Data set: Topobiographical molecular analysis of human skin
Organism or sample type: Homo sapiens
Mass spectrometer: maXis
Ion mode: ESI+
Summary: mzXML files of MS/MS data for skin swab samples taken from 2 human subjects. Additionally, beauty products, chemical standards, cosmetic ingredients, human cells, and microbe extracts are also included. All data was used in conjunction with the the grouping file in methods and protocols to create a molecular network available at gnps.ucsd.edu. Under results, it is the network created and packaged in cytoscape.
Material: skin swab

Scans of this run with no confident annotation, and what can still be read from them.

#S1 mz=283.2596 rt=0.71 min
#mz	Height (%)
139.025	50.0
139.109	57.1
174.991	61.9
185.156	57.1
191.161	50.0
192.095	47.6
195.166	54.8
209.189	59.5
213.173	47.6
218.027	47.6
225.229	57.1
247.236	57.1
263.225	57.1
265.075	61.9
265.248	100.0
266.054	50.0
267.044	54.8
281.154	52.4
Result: Tentative composition C18H35O2+. This scan alone may not settle the call. Some main peaks are unassigned, so the spectrum may be mixed.

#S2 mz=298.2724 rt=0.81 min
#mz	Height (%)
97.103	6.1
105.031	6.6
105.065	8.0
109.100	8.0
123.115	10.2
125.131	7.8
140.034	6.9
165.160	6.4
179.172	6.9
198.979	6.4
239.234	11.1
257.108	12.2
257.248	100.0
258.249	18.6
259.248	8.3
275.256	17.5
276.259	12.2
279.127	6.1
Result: Tentative composition C18H36NO2+. Confidence 0.59.
Peak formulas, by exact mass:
257.248 = C16H33O2+ loss of C2H3N
239.234 = C16H31O+ loss of C2H5NO
125.131 = C9H17+
123.115 = C9H15+
109.100 = C8H13+

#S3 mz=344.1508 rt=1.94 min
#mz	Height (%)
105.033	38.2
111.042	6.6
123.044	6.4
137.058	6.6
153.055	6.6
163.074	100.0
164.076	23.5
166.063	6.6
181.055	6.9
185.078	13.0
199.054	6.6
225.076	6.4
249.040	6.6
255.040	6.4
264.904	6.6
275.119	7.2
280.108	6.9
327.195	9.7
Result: Tentative composition C19H22NO5+. Confidence 0.83.
Peak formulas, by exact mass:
225.076 = C11H13O5+
185.078 = C9H13O4+
166.063 = C12H8N+
163.074 = C10H11O2+
153.055 = C8H9O3+
137.058 = C8H9O2+
123.044 = C7H7O2+
111.042 = C6H7O2+
105.033 = C7H5O+

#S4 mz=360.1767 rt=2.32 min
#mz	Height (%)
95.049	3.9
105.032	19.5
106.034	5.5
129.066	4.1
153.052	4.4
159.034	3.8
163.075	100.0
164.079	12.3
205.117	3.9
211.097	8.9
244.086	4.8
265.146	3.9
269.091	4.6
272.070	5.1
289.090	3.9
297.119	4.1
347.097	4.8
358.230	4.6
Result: Tentative composition C20H26NO5+. This scan alone may not settle the call. Confidence 0.78.
Peak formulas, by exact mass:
211.097 = C11H15O4+
163.075 = C10H11O2+
105.032 = C7H5O+

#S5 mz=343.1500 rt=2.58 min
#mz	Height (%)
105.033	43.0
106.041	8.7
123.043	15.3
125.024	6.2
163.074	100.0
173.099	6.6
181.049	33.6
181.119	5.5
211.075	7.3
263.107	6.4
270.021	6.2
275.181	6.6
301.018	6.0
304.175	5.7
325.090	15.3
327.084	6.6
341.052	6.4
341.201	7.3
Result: [M+H]+ of C20H22O5; a weak lead is Di(propylene glycol) dibenzoate, CC(COCC(C)OC(=O)c1ccccc1)OC(=O)c1ccccc1 or something close to it. This scan alone may not settle the call. Confidence 0.64.
Chance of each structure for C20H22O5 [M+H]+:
Di(propylene glycol) dibenzoate, CC(COCC(C)OC(=O)c1ccccc1)OC(=O)c1ccccc1 (0.44)
2-(2-benzoyloxypropoxy)propyl benzoate, CC(COC(=O)c1ccccc1)OCC(C)OC(=O)c1ccccc1 (0.05)
3-(3-benzoyloxypropoxy)propyl benzoate, O=C(OCCCOCCCOC(=O)c1ccccc1)c1ccccc1 (0.05)
something else (0.46)
Peak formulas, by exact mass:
263.107 = C18H15O2+ loss of C2H8O3
211.075 = C14H11O2+
181.049 = C9H9O4+
163.074 = C10H11O2+
125.024 = C6H5O3+
123.043 = C7H7O2+
105.033 = C7H5O+

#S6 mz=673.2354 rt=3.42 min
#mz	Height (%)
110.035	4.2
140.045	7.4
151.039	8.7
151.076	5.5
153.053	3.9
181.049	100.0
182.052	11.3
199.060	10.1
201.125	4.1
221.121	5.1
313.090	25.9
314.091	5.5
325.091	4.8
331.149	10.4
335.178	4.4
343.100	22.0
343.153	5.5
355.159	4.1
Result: Tentative composition C30H41O17+. Confidence 0.59.
Peak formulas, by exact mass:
355.159 = C14H27O10+
343.153 = C20H23O5+
343.100 = C15H19O9+
335.178 = C26H23+
325.091 = C15H17O8+
313.090 = C14H17O8+
201.125 = C14H17O+
199.060 = C9H11O5+
181.049 = C9H9O4+
151.076 = C9H11O2+
151.039 = C8H7O3+

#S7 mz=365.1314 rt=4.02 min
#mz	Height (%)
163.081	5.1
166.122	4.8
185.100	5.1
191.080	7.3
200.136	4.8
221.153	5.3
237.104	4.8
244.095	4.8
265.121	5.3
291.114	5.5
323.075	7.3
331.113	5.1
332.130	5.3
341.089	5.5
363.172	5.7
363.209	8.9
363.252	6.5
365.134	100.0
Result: Tentative composition C20H22NaO5+. This ion alone may not settle the call.

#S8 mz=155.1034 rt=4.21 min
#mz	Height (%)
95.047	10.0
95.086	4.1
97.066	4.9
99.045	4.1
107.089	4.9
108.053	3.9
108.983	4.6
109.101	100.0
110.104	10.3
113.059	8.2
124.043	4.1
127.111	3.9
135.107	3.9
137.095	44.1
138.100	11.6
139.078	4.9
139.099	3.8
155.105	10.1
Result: Tentative composition C7H16NaO2+. This scan alone may not settle the call.

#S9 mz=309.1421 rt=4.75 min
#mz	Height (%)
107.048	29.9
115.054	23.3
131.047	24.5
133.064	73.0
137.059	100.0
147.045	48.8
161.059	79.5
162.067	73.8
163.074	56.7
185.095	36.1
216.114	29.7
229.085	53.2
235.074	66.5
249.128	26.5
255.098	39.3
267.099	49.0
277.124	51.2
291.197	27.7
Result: Likely calcium adduct ion: CaC12H29O4S+. Confidence 0.55.

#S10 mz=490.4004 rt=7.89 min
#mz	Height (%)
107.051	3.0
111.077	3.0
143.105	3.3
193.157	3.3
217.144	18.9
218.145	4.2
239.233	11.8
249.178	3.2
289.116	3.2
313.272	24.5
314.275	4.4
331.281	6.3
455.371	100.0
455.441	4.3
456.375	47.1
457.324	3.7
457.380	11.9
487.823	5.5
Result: Tentative composition C29H52N3O3+.

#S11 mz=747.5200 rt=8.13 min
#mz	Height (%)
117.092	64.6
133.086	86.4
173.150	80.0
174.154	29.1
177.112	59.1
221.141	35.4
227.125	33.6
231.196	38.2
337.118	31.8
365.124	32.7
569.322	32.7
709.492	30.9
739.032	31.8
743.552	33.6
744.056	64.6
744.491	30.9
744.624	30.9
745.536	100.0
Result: The ion is C38H76NaO12+. This ion alone may not settle the call.

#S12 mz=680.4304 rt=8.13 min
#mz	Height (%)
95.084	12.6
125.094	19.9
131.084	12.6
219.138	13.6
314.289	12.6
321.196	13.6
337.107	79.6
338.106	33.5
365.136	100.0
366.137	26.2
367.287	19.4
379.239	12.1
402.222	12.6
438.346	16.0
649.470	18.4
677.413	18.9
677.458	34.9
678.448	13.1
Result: Tentative composition C37H62NO10+. This scan alone may not settle the call. Confidence 0.66.
Peak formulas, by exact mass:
365.136 = C22H21O5+
338.106 = C12H20NO10+
337.107 = C20H17O5+
219.138 = C14H19O2+
131.084 = C10H11+
125.094 = C8H13O+
95.084 = C7H11+

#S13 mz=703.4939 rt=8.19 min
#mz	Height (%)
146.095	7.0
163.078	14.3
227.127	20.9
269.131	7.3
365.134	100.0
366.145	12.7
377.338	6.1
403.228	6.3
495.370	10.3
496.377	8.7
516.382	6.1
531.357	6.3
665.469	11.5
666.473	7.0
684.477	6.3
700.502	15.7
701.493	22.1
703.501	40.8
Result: Tentative composition C36H72NaO11+. This ion alone may not settle the call.

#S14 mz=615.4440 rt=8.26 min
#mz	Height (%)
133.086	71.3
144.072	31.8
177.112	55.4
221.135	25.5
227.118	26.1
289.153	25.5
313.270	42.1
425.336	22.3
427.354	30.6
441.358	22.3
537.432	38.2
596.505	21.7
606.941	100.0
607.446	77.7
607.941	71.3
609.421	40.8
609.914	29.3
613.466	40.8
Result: Tentative composition C32H64NaO9+. This ion alone may not settle the call.

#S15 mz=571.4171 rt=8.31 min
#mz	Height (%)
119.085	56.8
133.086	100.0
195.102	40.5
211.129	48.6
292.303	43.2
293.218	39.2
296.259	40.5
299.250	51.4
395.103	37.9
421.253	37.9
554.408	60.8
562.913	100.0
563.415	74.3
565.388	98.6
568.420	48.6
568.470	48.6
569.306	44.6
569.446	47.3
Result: Tentative composition C30H60NaO8+. This ion alone may not settle the call.

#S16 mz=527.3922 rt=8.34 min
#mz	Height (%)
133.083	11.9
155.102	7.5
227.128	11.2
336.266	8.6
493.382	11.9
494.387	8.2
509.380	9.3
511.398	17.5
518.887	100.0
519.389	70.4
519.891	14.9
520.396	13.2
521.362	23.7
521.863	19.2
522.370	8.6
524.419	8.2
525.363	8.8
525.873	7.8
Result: Tentative composition C28H56NaO7+. This ion alone may not settle the call. Some main peaks are unassigned, so the spectrum may be mixed.

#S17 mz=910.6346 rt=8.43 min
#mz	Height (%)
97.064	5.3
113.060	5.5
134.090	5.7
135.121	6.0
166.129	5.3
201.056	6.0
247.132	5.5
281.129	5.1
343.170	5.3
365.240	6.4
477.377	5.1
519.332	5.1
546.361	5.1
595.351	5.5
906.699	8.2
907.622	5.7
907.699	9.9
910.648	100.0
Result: C54H88NO10+; most likely C27H42O5 as [2M+NH4]+. No structure assigned. This ion alone may not settle the call. Confidence 0.74.
Peak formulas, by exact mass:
595.351 = C32H51O10+
519.332 = C30H47O7+
477.377 = C26H53O7+
281.129 = C22H17+
247.132 = C15H19O3+
113.060 = C6H9O2+
97.064 = C6H9O+

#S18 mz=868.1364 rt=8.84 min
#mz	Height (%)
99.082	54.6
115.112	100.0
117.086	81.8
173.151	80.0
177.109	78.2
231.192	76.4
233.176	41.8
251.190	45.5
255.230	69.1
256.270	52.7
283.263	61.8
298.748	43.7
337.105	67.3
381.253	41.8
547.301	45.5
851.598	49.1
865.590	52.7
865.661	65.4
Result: Tentatively Succinyl-CoA, CC(C)(COP(=O)(O)OP(=O)(O)OCC1OC(n2cnc3c(N)ncnc32)C(O)C1OP(=O)(O)O)C(O)C(=O)NCCC(=O)NCCSC(=O)CCC(=O)O (C25H40N7O19P3S, [M+H]+). Confidence 0.58.
Chance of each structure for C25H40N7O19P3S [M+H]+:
Succinyl-CoA, CC(C)(COP(=O)(O)OP(=O)(O)OCC1OC(n2cnc3c(N)ncnc32)C(O)C1OP(=O)(O)O)C(O)C(=O)NCCC(=O)NCCSC(=O)CCC(=O)O (0.58)
Methylmalonyl-CoA, CC(C(=O)O)C(=O)SCCNC(=O)CCNC(=O)C(O)C(C)(C)COP(=O)(O)OP(=O)(O)OCC1OC(n2cnc3c(N)ncnc32)C(O)C1OP(=O)(O)O (0.06)
something else (0.36)
Peak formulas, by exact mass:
283.263 = C18H35O2+
115.112 = C7H15O+

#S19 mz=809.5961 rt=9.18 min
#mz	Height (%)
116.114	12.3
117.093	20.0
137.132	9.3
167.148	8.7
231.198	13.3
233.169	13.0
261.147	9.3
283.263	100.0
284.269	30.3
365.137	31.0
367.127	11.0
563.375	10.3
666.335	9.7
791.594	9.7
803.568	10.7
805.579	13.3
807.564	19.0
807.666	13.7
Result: Tentative composition C42H86N2O10P+. This scan alone may not settle the call.
